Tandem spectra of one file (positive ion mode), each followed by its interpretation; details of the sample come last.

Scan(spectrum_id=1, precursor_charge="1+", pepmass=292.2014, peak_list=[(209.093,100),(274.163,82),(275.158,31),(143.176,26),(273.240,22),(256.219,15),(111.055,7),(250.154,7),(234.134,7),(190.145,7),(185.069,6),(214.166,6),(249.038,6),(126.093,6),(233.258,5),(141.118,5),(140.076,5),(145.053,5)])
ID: Tentative composition C16H26N3O2+. This scan alone may not settle the call. Much of the strong signal is not assigned to this ion. Observed at 4.7 min.

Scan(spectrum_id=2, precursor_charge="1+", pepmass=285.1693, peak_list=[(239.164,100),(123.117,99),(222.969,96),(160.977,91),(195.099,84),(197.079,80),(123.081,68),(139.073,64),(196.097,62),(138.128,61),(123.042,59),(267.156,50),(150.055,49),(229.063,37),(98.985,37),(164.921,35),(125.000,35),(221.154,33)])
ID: Composition C15H25O5+; not identified further. This scan alone may not settle the call. Observed at 4.8 min.

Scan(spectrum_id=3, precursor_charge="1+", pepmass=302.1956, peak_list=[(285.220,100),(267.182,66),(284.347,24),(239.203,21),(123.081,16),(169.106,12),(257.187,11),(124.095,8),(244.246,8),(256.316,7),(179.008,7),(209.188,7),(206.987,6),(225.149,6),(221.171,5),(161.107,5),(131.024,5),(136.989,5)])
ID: Tentative composition C15H28NO5+. Much of the strong signal is not assigned to this ion. Observed at 4.8 min.

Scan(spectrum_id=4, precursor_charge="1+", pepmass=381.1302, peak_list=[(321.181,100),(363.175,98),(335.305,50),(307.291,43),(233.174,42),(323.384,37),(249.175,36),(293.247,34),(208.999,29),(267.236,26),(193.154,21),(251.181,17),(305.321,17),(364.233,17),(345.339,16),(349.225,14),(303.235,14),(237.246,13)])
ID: Tentative composition C20H22NaO6+. Much of the strong signal is not assigned to this ion. Observed at 4.9 min.

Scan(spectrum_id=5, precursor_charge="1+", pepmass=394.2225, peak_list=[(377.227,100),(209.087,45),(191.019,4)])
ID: Tentative composition C21H32NO6+. This scan alone may not settle the call. Much of the strong signal is not assigned to this ion. Observed at 4.9 min.

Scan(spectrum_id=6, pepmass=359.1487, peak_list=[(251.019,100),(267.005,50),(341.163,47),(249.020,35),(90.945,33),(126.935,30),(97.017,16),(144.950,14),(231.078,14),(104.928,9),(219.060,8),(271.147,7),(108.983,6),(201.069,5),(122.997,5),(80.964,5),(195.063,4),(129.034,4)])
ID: Tentative composition C20H23O6+. This scan alone may not settle the call. Much of the strong signal is not assigned to this ion. Observed at 4.9 min.

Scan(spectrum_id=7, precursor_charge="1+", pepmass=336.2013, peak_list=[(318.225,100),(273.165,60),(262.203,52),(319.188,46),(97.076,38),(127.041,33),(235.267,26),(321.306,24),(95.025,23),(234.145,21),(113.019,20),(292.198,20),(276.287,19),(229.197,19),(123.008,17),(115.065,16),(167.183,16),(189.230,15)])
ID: Mass differences fit C2H2O3 to 262.203. By mass alone: 97.076 C5H9N2+, 95.025 C4H3N2O+. Formula: undetermined. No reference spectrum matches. Observed at 5.0 min.

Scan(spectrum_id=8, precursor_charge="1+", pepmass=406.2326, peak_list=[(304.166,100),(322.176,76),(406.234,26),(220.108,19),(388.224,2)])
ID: Ranked ion formulas (unconfirmed): C21H32N3O5+ 0.86. If right, neutral C21H31N3O5, [M+H]+. Under C21H32N3O5+: peaks explained: 322.176 C16H24N3O4+, 304.166 C16H22N3O3+, 220.108 C11H14N3O2+. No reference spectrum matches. Observed at 5.1 min.

Scan(spectrum_id=9, precursor_charge="1+", pepmass=269.1741, peak_list=[(123.117,100,"C9H15+"),(209.154,70,"C13H21O2+"),(109.101,59,"C8H13+"),(128.954,49),(165.164,48,"C12H21+"),(163.148,46,"C12H19+"),(105.033,40,"C7H5O+"),(138.128,39),(180.102,34),(95.085,32,"C7H11+"),(195.100,26),(196.170,24),(123.041,23),(153.091,22,"C9H13O2+"),(121.101,21,"C9H13+"),(139.076,21,"C8H11O2+"),(125.060,20,"C7H9O2+"),(152.107,20)])
ID: Likely formula C15H24O4 ([M+H]+, ion C15H25O4+). Confidence 0.73. Observed at 5.1 min.

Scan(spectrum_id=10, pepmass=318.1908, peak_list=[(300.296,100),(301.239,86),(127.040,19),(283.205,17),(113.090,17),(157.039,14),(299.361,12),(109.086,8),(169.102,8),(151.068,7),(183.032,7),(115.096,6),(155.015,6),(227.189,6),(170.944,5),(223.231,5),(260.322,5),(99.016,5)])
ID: Tentative composition C15H28NO6+. This scan alone may not settle the call. Much of the strong signal is not assigned to this ion. Observed at 5.2 min.

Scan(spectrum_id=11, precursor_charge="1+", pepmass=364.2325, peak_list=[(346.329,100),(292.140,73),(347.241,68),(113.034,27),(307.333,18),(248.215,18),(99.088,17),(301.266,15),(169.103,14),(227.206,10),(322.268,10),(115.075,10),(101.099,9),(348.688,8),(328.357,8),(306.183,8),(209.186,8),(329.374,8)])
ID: Tentative composition C17H34NO7+. Another ion of the same compound would help confirm this. Much of the strong signal is not assigned to this ion. Observed at 5.3 min.

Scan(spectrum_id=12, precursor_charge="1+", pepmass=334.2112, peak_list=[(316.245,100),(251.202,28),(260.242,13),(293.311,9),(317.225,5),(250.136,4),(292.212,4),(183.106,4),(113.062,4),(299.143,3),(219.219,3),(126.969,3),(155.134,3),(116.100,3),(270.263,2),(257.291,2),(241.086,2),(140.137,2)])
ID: Tentative composition C18H28N3O3+. This scan alone may not settle the call. Much of the strong signal is not assigned to this ion. Observed at 5.3 min.

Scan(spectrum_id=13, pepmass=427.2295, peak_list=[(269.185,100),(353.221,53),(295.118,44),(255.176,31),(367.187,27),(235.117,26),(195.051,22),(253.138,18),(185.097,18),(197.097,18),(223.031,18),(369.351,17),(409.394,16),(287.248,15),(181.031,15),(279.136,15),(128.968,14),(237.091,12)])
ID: Composition C20H36NaO8+; not identified further. This scan alone may not settle the call. Observed at 5.4 min.

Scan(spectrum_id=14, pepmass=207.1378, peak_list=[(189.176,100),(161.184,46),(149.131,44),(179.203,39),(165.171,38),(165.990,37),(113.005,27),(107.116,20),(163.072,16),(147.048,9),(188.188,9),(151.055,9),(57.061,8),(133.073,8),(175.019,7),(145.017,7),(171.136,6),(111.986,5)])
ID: Composition C13H19O2+; not identified further. This scan alone may not settle the call. Much of the strong signal is not assigned to this ion. Observed at 5.5 min.

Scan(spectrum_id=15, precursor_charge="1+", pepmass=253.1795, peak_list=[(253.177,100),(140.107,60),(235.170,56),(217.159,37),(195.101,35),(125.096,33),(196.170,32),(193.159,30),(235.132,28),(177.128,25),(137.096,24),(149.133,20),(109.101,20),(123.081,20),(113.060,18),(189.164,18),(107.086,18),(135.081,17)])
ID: Mass differences fit H2O to 235.170, 2 H2O to 217.159, C2H4O2 to 193.159, CH2O2 + H2O to 189.164. By mass alone: 149.133 C11H17+, 137.096 C9H13O+, 135.081 C9H11O+, 125.096 C8H13O+, 123.081 C8H11O+, 113.060 C6H9O2+, 109.101 C8H13+, 107.086 C8H11+. Formula: undetermined. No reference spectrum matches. Observed at 5.6 min.

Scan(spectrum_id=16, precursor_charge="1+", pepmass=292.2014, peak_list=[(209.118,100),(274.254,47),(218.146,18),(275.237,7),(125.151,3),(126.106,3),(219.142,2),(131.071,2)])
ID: Tentative composition C16H26N3O2+. This scan alone may not settle the call. Observed at 5.7 min.

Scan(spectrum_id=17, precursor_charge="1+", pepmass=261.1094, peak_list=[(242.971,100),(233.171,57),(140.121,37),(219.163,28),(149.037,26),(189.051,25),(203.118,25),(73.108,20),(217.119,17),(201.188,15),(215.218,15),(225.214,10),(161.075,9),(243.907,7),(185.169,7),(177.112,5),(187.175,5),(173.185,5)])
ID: Tentative composition C13H18NaO4+. This scan alone may not settle the call. Much of the strong signal is not assigned to this ion. Observed at 5.8 min.

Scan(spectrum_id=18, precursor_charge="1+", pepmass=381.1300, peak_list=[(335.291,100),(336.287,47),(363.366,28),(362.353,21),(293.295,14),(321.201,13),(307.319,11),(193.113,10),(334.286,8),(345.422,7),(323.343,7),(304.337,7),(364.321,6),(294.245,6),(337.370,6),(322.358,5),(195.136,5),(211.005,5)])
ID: Tentative composition C20H22NaO6+. Much of the strong signal is not assigned to this ion. Observed at 5.9 min.

Scan(spectrum_id=19, precursor_charge="1+", pepmass=376.1747, peak_list=[(191.107,100,"C12H15O2+"),(209.118,88,"C12H17O3+"),(135.081,31,"C9H11O+"),(161.096,12,"C11H13O+"),(173.097,6,"C12H13O+"),(91.054,4,"C7H7+"),(320.222,4),(292.175,4),(100.112,3),(147.066,3),(275.175,3),(359.234,2)])
ID: Likely formula C20H22O6 ([M+NH4]+, ion C20H26NO6+). Confidence 0.81. Observed at 5.9 min.

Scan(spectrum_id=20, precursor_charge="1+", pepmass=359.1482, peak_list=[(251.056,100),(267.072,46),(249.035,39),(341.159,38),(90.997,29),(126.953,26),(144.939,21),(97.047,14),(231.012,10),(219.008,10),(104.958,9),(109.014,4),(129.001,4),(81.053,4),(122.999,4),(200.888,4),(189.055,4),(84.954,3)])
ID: Tentative composition C20H23O6+. Much of the strong signal is not assigned to this ion. Observed at 5.9 min.

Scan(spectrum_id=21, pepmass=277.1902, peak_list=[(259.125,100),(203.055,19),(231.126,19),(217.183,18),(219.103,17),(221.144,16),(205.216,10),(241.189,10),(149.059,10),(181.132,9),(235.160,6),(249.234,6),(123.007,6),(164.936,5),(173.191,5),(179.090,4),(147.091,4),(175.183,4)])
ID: Tentative composition C16H25N2O2+. This scan alone may not settle the call. Much of the strong signal is not assigned to this ion. Observed at 6.0 min.

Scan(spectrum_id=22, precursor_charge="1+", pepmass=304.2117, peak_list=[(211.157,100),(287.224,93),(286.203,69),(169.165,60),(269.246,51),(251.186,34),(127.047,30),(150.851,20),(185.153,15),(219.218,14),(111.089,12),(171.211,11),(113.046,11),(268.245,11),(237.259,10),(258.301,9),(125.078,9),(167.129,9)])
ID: Tentative composition C15H30NO5+. Observed at 6.1 min.

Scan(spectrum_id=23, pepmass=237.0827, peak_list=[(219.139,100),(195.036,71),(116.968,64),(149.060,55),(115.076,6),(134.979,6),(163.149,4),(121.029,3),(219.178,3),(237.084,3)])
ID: Likely calcium adduct ion: CaC8H21O3S+. Confidence 0.54. Observed at 6.1 min.

Scan(spectrum_id=24, pepmass=247.1309, peak_list=[(247.132,100,"C15H19O3+ (precursor)"),(149.060,16,"C9H9O2+"),(189.091,9,"C12H13O2+"),(201.128,8,"C14H17O+"),(219.139,7,"C14H19O2+"),(229.159,5),(229.123,5,"C15H17O2+"),(135.081,5,"C9H11O+"),(125.060,4,"C7H9O2+"),(191.107,3,"C12H15O2+"),(173.096,3,"C12H13O+"),(187.112,3,"C13H15O+"),(149.096,3,"C10H13O+"),(177.091,2,"C11H13O2+"),(151.076,2,"C9H11O2+"),(189.128,2,"C13H17O+"),(137.096,2,"C9H13O+"),(205.123,2,"C13H17O2+")])
ID: Tentative composition C15H19O3+. Confidence 0.89. Observed at 6.2 min.

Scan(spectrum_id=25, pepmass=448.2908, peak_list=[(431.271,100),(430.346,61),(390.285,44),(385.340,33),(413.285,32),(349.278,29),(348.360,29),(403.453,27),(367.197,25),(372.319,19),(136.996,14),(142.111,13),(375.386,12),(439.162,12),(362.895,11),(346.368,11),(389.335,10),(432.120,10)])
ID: Formula: undetermined. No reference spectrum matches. Observed at 6.2 min.

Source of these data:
Species: Homo sapiens
MS platform: LTQ Orbitrap Velos
Preparation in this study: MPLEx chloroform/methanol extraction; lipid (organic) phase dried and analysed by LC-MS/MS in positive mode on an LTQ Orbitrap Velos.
Run details: time: 0 hours; method: lipidomics, positive mode; treatment: MERS-CoV delta4b mutant infection; material: Calu-3 2B4 cells
Data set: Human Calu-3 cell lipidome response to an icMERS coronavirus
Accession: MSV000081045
